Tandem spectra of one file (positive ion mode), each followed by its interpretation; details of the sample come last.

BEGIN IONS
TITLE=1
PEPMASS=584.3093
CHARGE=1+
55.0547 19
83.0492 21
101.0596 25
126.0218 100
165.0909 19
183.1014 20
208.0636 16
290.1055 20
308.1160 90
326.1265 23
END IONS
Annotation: Tentative composition C26H50NO11S+. Another ion of the same compound would help confirm this. Estimated probability 0.76. Observed at 4.5 min.
Fragment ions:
  326.1265: C12H24NO7S+
  308.1160: C12H22NO6S+
  290.1055: C12H20NO5S+
  208.0636: C7H14NO4S+
  183.1014: C10H15O3+
  165.0909: C10H13O2+
  126.0218: C2H8NO3S+
  101.0596: C5H9O2+
  83.0492: C5H7O+
  55.0547: C4H7+

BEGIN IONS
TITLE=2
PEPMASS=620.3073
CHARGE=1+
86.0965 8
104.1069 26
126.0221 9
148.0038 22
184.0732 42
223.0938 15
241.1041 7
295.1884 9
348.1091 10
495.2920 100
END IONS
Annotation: Ranked ion formulas (unconfirmed): C27H51NNaO11S+ (95% of fragment height). Fragments with one fitting formula: 104.1069 C5H14NO+, 86.0965 C5H12N+. Observed at 4.4 min.

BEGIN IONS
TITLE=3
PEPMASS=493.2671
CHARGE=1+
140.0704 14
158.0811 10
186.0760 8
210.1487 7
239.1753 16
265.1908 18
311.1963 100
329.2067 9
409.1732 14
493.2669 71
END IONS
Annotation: Fragments with one fitting formula: 158.0811 C7H12NO3+, 140.0704 C7H10NO2+. Observed at 4.2 min.

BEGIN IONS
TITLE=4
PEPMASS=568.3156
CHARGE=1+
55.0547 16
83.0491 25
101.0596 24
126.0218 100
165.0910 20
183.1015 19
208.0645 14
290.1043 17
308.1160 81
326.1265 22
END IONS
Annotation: Ranked ion formulas (unconfirmed): C26H50NO10S+ (95% of fragment height). Fragments with one fitting formula: 101.0596 C5H9O2+, 83.0491 C5H7O+, 55.0547 C4H7+. Observed at 4.4 min.

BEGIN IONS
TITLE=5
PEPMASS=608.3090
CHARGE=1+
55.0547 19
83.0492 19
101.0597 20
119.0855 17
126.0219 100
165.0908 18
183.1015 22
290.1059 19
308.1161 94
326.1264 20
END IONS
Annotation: Fragments with one fitting formula: 119.0855 C9H11+, 101.0597 C5H9O2+, 83.0492 C5H7O+, 55.0547 C4H7+. Observed at 4.3 min.

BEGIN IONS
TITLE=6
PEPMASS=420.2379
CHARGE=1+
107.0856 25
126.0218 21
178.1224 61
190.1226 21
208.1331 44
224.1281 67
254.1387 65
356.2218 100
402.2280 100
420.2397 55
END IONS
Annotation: Likely formula C23H33NO6 ([M+H]+, ion C23H34NO6+). Estimated probability 0.79. Observed at 4.4 min.
Fragment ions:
  420.2397: C23H34NO6+ precursor
  402.2280: C23H32NO5+ (loss of H2O)
  356.2218: C22H30NO3+ (loss of CH2O2 + H2O)
  254.1387: C13H20NO4+ (loss of C10H14O2)
  224.1281: C12H18NO3+ (loss of C11H16O3)
  208.1331: C12H18NO2+
  190.1226: C12H16NO+
  178.1224: C11H16NO+
  107.0856: C8H11+

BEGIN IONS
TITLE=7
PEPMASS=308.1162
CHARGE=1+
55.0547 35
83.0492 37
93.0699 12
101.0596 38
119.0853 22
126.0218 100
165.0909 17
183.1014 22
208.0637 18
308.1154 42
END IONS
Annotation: Tentative composition C12H22NO6S+. Estimated probability 0.56. Observed at 4.2 min.
Fragment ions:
  308.1154: C12H22NO6S+ precursor
  208.0637: C7H14NO4S+ (loss of C5H8O2)
  183.1014: C10H15O3+ (loss of C2H7NO3S)
  165.0909: C10H13O2+ (loss of C2H9NO4S)
  126.0218: C2H8NO3S+ (loss of C10H14O3)
  119.0853: C9H11+ (loss of C3H11NO6S)
  101.0596: C5H9O2+
  93.0699: C7H9+
  83.0492: C5H7O+
  55.0547: C4H7+

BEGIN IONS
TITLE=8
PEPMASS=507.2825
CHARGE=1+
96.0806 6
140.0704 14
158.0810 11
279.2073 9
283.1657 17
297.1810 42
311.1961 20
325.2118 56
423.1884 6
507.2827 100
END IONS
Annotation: Ranked ion formulas (unconfirmed): C28H40N2NaO5+ (97% of fragment height). Fragments with one fitting formula: 158.0810 C7H12NO3+, 140.0704 C7H10NO2+, 96.0806 C6H10N+. Observed at 4.5 min.

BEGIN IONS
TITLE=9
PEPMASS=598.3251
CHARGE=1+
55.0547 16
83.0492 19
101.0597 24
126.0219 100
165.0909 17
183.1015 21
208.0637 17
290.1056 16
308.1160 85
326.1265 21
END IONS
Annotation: Ranked ion formulas (unconfirmed): C27H52NO11S+ (100% of fragment height). Assuming C27H52NO11S+: assigned ions: 326.1265 C12H24NO7S+, 308.1160 C12H22NO6S+, 290.1056 C12H20NO5S+, 208.0637 C7H14NO4S+, 183.1015 C10H15O3+, 165.0909 C10H13O2+, 126.0219 C2H8NO3S+, 101.0597 C5H9O2+, 83.0492 C5H7O+, 55.0547 C4H7+. Observed at 4.4 min.

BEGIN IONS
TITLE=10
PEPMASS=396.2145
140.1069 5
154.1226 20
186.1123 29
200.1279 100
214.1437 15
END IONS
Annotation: Ranked ion formulas (unconfirmed): C17H35NO7P+ (87% of fragment height). Assuming C17H35NO7P+: peaks explained: 214.1437 C11H20NO3+, 200.1279 C10H18NO3+, 186.1123 C9H16NO3+, 154.1226 C9H16NO+, 140.1069 C8H14NO+. Observed at 4.4 min.

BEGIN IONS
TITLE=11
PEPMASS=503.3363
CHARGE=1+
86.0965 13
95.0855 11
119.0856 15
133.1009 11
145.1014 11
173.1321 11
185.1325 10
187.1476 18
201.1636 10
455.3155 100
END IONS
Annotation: Fragments with one fitting formula: 173.1321 C13H17+, 145.1014 C11H13+, 119.0856 C9H11+, 95.0855 C7H11+, 86.0965 C5H12N+. Observed at 4.3 min.

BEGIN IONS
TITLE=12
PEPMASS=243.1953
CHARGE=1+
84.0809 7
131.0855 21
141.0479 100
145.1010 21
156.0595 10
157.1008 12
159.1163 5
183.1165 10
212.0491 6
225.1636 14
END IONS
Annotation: Composition C14H27O3+; not identified further. Another ion of the same compound would help confirm this. Much of the strong signal is not assigned to this ion. Observed at 4.1 min.

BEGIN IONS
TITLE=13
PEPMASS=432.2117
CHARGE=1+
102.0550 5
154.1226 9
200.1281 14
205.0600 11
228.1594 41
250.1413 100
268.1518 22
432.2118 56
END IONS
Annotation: Ranked ion formulas (unconfirmed): C18H36NNaO7P+ (97% of fragment height). The first would be C18H36NO7P as [M+Na]+. Assuming C18H36NNaO7P+: peaks explained: 268.1518 C12H23NNaO4+, 250.1413 C12H21NNaO3+, 228.1594 C12H22NO3+, 205.0600 C6H15NaO4P+, 200.1281 C10H18NO3+, 154.1226 C9H16NO+, 102.0550 C4H8NO2+. Observed at 4.5 min.

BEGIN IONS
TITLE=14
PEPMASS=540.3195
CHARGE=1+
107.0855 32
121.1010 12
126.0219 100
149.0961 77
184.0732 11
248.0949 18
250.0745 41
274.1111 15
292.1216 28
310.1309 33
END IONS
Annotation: Ranked ion formulas (unconfirmed): C25H50NO9S+ (97% of fragment height). Assuming C25H50NO9S+: fragments: 310.1309 C12H24NO6S+, 292.1216 C12H22NO5S+, 274.1111 C12H20NO4S+, 250.0745 C9H16NO5S+, 248.0949 C10H18NO4S+, 149.0961 C10H13O+, 107.0855 C8H11+. Observed at 4.5 min.

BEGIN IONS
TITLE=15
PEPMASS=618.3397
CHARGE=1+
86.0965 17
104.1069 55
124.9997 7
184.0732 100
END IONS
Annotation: Likely formula C30H52NO10P ([M+H]+, ion C30H53NO10P+). Class: Glycerophospholipids. Estimated probability 0.75. Observed at 4.1 min.
Fragment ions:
  184.0732: C5H15NO4P+
  124.9997: C2H6O4P+
  104.1069: C5H14NO+
  86.0965: C5H12N+

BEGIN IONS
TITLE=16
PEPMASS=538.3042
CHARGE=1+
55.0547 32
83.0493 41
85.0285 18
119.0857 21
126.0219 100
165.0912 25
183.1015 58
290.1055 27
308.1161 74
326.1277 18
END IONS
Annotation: Ranked ion formulas (unconfirmed): C25H48NO9S+ (100% of fragment height). Assuming C25H48NO9S+: main product ions: 326.1277 C12H24NO7S+, 308.1161 C12H22NO6S+, 290.1055 C12H20NO5S+, 183.1015 C10H15O3+, 165.0912 C10H13O2+, 119.0857 C9H11+, 85.0285 C4H5O2+, 83.0493 C5H7O+, 55.0547 C4H7+. Observed at 4.4 min.

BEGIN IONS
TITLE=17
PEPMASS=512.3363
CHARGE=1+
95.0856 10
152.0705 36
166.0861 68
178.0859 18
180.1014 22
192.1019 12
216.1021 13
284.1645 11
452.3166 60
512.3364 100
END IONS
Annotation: Ranked ion formulas (unconfirmed): C31H46NO5+ (96% of fragment height). Assuming C31H46NO5+: main product ions: 452.3166 C29H42NO3+, 284.1645 C18H22NO2+, 216.1021 C13H14NO2+, 192.1019 C11H14NO2+, 180.1014 C10H14NO2+, 178.0859 C10H12NO2+, 166.0861 C9H12NO2+, 152.0705 C8H10NO2+, 95.0856 C7H11+. Precursor loses C2H4O2 to 452.3166. Observed at 4.5 min.

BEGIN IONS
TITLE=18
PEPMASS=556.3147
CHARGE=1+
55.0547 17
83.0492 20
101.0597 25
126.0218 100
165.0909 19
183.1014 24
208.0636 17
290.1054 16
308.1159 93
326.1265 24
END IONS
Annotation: Ranked ion formulas (unconfirmed): C25H50NO10S+ (100% of fragment height). Fragments with one fitting formula: 101.0597 C5H9O2+, 83.0492 C5H7O+, 55.0547 C4H7+. Observed at 4.4 min.

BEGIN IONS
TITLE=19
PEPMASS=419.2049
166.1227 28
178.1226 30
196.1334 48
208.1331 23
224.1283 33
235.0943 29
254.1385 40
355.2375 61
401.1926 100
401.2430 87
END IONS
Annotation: Fragments with one fitting formula: 166.1227 C10H16NO+. Observed at 4.1 min.

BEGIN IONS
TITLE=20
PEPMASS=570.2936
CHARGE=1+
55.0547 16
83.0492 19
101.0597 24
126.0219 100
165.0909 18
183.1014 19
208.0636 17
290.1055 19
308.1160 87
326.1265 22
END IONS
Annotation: Ranked ion formulas (unconfirmed): C25H48NO11S+ (100% of fragment height). Fragments with one fitting formula: 101.0597 C5H9O2+, 83.0492 C5H7O+, 55.0547 C4H7+. Observed at 4.3 min.

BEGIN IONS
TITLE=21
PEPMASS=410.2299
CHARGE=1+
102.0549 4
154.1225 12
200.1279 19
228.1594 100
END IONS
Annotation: Ranked ion formulas (unconfirmed): C18H37NO7P+ (100% of fragment height). Assuming C18H37NO7P+: main product ions: 228.1594 C12H22NO3+, 200.1279 C10H18NO3+, 154.1225 C9H16NO+, 102.0549 C4H8NO2+. Observed at 4.5 min.

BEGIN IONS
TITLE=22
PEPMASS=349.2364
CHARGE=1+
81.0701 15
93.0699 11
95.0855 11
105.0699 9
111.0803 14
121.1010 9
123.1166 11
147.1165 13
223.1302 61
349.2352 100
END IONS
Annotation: Tentative composition C21H33O4+. Estimated probability 0.86. Observed at 4.3 min.
Fragment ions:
  349.2352: C21H33O4+ precursor
  147.1165: C11H15+
  111.0803: C7H11O+
  105.0699: C8H9+
  95.0855: C7H11+
  93.0699: C7H9+
  81.0701: C6H9+
Candidates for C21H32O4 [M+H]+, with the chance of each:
  Alfadolone, CC12CC(=O)C3C(CCC4CC(O)CCC43C)C1CCC2C(=O)CO, p=26%
  something else, p=74%

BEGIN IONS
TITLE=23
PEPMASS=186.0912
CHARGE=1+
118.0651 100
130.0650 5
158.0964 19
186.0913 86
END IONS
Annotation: [M+H]+ of C12H11NO; best candidate, uncertain: N-(2-ethynylphenyl)cyclopropanecarboxamide, C#Cc1ccccc1NC(=O)C1CC1. Estimated probability 0.56. Observed at 4.4 min.
Fragment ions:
  186.0913: C12H12NO+ precursor
  158.0964: C11H12N+ (loss of CO)
  130.0650: C9H8N+ (loss of C3H4O)
  118.0651: C8H8N+ (loss of C4H4O)
Candidates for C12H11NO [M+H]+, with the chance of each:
  N-(2-ethynylphenyl)cyclopropanecarboxamide, C#Cc1ccccc1NC(=O)C1CC1, p=56%
  N-(2-ethynylphenyl)but-2-enamide, C#Cc1ccccc1NC(=O)C=CC, p=9%
  something else, p=35%

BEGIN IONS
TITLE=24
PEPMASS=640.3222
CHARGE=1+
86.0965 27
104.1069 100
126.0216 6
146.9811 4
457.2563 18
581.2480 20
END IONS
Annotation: Probably PC 22:4;O2, C30H52NO10P, as [M+Na]+. Estimated probability 0.73. Observed at 4.1 min.
Fragment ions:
  581.2480: C27H43NaO10P+ (loss of C3H9N)
  146.9811: C2H5NaO4P+
  104.1069: C5H14NO+
  86.0965: C5H12N+

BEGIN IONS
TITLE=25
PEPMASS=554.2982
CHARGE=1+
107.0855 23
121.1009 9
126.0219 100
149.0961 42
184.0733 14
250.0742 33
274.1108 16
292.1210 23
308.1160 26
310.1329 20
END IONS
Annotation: Tentative composition C25H48NO10S+. Another ion of the same compound would help confirm this. Estimated probability 0.62. Observed at 4.5 min.
Fragment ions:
  310.1329: C12H24NO6S+
  308.1160: C12H22NO6S+
  292.1210: C12H22NO5S+
  274.1108: C12H20NO4S+
  250.0742: C9H16NO5S+
  184.0733: C9H12O4+•
  149.0961: C10H13O+
  126.0219: C2H8NO3S+
  107.0855: C8H11+

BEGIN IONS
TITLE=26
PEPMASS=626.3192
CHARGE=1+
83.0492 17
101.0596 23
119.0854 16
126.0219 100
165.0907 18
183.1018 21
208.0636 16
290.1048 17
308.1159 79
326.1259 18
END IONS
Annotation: Fragments with one fitting formula: 119.0854 C9H11+, 101.0596 C5H9O2+, 83.0492 C5H7O+. Observed at 4.3 min.

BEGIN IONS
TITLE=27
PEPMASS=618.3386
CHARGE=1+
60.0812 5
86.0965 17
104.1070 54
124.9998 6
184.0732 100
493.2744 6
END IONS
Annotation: Likely formula C30H52NO10P ([M+H]+, ion C30H53NO10P+). Class: Glycerophospholipids. Estimated probability 0.74. Observed at 4.5 min.
Fragment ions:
  184.0732: C5H15NO4P+
  124.9998: C2H6O4P+
  104.1070: C5H14NO+
  86.0965: C5H12N+
  60.0812: C3H10N+

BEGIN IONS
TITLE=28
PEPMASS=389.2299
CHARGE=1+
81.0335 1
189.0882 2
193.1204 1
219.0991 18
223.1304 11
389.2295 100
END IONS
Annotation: Tentative composition C21H34NaO5+. Estimated probability 0.83. Observed at 4.2 min.
Fragment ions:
  389.2295: C21H34NaO5+ precursor
  223.1304: C11H20NaO3+ (loss of C10H14O2)
  219.0991: C11H16NaO3+ (loss of C10H18O2)
  193.1204: C10H18NaO2+ (loss of C11H16O3)
  189.0882: C10H14NaO2+
  81.0335: C5H5O+

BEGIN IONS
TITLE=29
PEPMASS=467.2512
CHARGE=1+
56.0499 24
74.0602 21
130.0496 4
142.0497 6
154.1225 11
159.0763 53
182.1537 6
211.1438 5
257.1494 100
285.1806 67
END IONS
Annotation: Fragments with one fitting formula: 159.0763 C6H11N2O3+, 154.1225 C9H16NO+, 142.0497 C6H8NO3+, 74.0602 C3H8NO+, 56.0499 C3H6N+. Observed at 4.5 min.

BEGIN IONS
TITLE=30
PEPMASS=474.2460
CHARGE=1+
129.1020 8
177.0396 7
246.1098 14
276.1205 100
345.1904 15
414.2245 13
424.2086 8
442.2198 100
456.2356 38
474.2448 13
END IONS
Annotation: Likely formula C24H37NO7 ([M+Na]+, ion C24H37NNaO7+). Estimated probability 0.89. Observed at 4.3 min.
Fragment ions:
  474.2448: C24H37NNaO7+ precursor
  456.2356: C24H35NNaO6+ (loss of H2O)
  442.2198: C23H33NNaO6+ (loss of CH4O)
  414.2245: C22H33NNaO5+ (loss of C2H4O2)
  345.1904: C17H29O7+ (loss of C7H8NNa)
  276.1205: C13H19NNaO4+ (loss of C11H18O3)
  246.1098: C12H17NNaO3+
  177.0396: C6H9O6+

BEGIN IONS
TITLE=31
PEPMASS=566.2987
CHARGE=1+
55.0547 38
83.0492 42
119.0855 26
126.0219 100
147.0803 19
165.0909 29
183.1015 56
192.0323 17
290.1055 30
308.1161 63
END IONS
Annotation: Tentative composition C26H48NO10S+. Estimated probability 0.78. Observed at 4.5 min.
Fragment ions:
  308.1161: C12H22NO6S+
  290.1055: C12H20NO5S+
  192.0323: C6H10NO4S+
  183.1015: C10H15O3+
  165.0909: C10H13O2+
  147.0803: C10H11O+
  126.0219: C2H8NO3S+
  119.0855: C9H11+
  83.0492: C5H7O+
  55.0547: C4H7+

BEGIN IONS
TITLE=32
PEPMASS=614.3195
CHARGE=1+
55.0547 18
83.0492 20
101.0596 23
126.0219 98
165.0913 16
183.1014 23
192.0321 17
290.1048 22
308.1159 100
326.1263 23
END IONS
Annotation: Fragments with one fitting formula: 165.0913 C10H13O2+, 101.0596 C5H9O2+, 83.0492 C5H7O+, 55.0547 C4H7+. Observed at 4.2 min.

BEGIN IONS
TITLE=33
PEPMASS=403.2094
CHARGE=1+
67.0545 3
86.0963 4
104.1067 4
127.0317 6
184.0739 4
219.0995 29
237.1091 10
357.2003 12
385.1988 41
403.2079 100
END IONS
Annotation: Tentative composition C21H32NaO6+. Estimated probability 0.80. Observed at 4.2 min.
Fragment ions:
  403.2079: C21H32NaO6+ precursor
  385.1988: C21H30NaO5+ (loss of H2O)
  237.1091: C11H18NaO4+ (loss of C10H14O2)
  219.0995: C11H16NaO3+ (loss of C10H16O3)
  184.0739: C9H12O4+•
  67.0545: C5H7+

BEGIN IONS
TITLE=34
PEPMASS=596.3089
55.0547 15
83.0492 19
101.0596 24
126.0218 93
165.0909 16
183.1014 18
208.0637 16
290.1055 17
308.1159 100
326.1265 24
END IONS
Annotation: Ranked ion formulas (unconfirmed): C27H50NO11S+ (100% of fragment height). Assuming C27H50NO11S+: peaks explained: 326.1265 C12H24NO7S+, 308.1159 C12H22NO6S+, 290.1055 C12H20NO5S+, 208.0637 C7H14NO4S+, 183.1014 C10H15O3+, 165.0909 C10H13O2+, 101.0596 C5H9O2+, 83.0492 C5H7O+, 55.0547 C4H7+. Observed at 4.5 min.

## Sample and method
Source given for the study: environmental samples
Instrument: Q Exactive
Preparation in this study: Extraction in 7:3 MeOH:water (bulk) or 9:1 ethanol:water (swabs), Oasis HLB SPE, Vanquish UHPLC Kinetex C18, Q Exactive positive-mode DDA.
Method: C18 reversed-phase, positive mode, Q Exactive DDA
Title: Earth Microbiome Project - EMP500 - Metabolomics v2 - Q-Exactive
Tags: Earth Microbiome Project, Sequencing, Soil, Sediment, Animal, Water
